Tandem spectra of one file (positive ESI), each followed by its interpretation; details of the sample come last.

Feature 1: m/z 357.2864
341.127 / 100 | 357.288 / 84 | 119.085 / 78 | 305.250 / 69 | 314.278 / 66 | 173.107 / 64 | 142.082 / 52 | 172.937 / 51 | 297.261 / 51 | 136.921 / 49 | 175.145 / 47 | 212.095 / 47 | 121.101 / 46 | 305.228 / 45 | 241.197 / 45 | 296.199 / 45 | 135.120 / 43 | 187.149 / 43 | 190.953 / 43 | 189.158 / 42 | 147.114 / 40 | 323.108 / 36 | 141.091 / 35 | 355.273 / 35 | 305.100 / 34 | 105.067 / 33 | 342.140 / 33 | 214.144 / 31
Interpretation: Losses from the precursor: HNCO to 314.278. Low-mass fragments fit 121.101 C9H13+. No formula scored well. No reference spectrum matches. Retention 342 s.

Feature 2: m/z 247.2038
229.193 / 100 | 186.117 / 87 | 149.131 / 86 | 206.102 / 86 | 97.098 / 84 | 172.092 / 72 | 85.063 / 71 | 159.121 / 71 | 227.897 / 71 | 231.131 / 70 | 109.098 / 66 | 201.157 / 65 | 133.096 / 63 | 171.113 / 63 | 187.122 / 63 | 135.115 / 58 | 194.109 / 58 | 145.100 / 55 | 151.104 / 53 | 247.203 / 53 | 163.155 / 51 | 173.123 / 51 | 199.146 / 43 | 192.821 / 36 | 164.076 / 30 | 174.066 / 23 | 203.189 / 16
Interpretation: Losses from the precursor: H2O to 229.193. No formula scored well. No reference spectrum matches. Retention 347 s.

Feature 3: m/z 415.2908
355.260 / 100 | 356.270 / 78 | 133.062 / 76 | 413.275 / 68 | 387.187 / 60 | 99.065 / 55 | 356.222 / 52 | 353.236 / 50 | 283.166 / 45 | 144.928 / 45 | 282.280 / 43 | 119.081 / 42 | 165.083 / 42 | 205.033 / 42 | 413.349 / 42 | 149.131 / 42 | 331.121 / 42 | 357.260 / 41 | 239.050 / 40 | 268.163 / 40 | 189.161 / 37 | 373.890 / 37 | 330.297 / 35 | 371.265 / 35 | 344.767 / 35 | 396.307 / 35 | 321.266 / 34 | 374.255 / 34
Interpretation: Low-mass fragments fit 119.081 C4H11N2O2+. No formula scored well. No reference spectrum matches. Retention 357 s.

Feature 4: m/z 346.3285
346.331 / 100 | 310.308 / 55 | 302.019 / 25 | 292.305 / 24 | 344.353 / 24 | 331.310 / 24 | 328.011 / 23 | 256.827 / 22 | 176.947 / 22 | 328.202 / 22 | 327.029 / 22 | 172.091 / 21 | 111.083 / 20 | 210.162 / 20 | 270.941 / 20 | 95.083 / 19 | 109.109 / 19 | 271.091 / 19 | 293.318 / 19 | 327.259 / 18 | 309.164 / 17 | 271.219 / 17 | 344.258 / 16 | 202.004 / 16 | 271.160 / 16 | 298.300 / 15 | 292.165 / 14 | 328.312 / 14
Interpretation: Best ion formula, uncertain: C20H44NO3+. A better scan would help confirm this. Much of the strong signal is not assigned to this ion. Retention 358 s.

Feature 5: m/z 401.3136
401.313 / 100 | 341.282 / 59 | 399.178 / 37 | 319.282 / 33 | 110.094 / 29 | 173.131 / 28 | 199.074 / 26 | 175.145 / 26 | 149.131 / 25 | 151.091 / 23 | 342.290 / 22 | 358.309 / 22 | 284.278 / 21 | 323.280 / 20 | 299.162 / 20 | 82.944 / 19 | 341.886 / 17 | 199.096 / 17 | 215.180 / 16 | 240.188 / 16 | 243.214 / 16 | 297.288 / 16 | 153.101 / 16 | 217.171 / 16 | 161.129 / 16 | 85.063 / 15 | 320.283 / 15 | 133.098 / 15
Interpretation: Losses from the precursor: HNCO to 358.309. No formula scored well. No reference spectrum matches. Retention 383 s.

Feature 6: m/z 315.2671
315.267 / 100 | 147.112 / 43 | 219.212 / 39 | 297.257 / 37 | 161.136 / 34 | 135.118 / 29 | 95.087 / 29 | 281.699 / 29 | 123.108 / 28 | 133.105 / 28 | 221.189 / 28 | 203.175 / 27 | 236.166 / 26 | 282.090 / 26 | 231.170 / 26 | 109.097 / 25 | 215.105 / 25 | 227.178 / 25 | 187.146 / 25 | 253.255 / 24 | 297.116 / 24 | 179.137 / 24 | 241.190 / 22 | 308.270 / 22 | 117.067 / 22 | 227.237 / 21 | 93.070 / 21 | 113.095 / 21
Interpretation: Best ion formula, uncertain: C22H35O+. A better scan would help confirm this. Much of the strong signal is not assigned to this ion. Retention 433 s.

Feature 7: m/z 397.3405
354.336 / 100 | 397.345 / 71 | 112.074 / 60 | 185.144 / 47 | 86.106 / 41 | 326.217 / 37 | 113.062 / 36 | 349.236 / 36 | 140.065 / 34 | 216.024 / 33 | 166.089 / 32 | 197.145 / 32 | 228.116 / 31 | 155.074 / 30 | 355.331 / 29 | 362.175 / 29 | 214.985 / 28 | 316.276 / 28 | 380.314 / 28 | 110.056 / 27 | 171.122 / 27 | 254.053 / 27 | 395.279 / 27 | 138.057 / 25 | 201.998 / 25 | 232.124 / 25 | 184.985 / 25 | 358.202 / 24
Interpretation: Losses from the precursor: NH3 to 380.314, C2H2O to 355.331, HNCO to 354.336. No formula scored well. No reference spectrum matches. Retention 467 s.

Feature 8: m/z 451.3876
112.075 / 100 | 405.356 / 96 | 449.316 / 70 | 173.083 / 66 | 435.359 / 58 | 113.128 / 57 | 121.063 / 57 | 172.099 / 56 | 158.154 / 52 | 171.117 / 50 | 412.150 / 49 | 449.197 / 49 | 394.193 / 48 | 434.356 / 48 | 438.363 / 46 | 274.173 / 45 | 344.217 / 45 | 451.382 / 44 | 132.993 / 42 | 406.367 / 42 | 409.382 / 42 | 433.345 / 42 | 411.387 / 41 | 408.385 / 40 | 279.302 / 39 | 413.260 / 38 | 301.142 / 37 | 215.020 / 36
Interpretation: Losses from the precursor: CH3NO to 406.367. Low-mass fragments fit 171.117 C13H15+. No formula scored well. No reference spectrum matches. Retention 508 s.

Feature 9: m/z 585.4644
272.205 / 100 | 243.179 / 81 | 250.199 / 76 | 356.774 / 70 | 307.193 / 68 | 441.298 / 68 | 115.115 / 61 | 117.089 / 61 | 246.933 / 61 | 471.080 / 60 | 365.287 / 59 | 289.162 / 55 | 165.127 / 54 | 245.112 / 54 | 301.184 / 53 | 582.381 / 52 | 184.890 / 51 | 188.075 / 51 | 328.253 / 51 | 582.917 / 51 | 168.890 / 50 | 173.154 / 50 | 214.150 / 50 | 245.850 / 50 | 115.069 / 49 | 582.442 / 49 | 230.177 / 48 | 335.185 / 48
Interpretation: Best ion formula, uncertain: C32H66NaO7+. Another ion of the same compound would help confirm this. Much of the strong signal is not assigned to this ion. Retention 565 s.

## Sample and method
Species: Homo sapiens
Instrument: maXis
Clinical group: healthy
Method: C18 positive ESI, maXis Q-TOF
Material: skin swab, Arm
Treatment: personal products before study
Time: week 0
Title: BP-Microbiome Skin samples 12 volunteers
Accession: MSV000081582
